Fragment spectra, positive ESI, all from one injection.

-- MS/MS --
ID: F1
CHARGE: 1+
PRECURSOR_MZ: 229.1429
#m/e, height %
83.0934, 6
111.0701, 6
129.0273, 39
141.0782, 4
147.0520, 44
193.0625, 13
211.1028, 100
Tentative composition C12H21O4+. A better scan would help confirm this. Much of the strong signal is not assigned to this ion. Eluted at 79 s.

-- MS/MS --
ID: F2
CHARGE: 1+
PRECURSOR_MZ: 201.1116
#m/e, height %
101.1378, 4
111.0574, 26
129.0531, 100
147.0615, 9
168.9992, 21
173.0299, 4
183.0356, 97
Tentative composition C10H17O4+. A better scan would help confirm this. Much of the strong signal is not assigned to this ion. Eluted at 79 s.

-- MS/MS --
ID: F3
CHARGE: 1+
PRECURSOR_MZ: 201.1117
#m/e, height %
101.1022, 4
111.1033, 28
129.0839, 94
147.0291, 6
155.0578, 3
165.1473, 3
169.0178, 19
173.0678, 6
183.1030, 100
Tentative composition C10H17O4+. A better scan would help confirm this. Much of the strong signal is not assigned to this ion. Eluted at 78 s.

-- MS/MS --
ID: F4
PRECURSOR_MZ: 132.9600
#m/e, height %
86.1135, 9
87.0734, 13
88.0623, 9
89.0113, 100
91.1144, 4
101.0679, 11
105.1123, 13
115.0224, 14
Likely inorganic or metal-containing ion. A better scan would help confirm this. Eluted at 77 s.

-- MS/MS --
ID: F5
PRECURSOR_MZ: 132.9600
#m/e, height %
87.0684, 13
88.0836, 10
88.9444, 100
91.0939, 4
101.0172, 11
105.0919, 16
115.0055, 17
Likely inorganic or metal-containing ion. A better scan would help confirm this. Eluted at 78 s.

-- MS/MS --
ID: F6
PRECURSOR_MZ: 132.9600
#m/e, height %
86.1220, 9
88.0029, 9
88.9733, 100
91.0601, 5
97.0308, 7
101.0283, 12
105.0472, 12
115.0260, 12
Likely inorganic or metal-containing ion. A better scan would help confirm this. Eluted at 80 s.

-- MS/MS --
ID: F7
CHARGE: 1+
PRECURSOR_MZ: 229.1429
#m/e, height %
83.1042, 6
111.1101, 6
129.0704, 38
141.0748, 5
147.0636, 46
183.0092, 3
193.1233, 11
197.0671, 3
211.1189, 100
Tentative composition C12H21O4+. A better scan would help confirm this. Much of the strong signal is not assigned to this ion. Eluted at 78 s.

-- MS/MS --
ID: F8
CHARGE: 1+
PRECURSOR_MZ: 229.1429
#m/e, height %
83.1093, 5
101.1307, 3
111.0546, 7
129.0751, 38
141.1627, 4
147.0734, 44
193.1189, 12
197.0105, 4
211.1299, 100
Tentative composition C12H21O4+. A better scan would help confirm this. Eluted at 80 s.

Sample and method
Mass spectrometer: LTQ Orbitrap Velos (Thermo Scientific)
Run type: pooled QC
Title: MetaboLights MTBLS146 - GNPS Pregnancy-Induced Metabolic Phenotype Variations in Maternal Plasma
